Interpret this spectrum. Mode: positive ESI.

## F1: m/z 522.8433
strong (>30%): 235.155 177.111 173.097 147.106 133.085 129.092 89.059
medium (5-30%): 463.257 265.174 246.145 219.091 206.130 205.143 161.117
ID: Low-mass fragments fit 89.059 C4H9O2+. Commonly read as 89.059 (polyethylene glycol unit), though other structures fit. Formula: undetermined. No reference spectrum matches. Observed at 256 s.

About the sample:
Organism: Homo sapiens
MS platform: maXis
Preparation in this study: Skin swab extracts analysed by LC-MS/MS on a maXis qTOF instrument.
Sample metadata: material: skin swab extract
Project: skin swabs
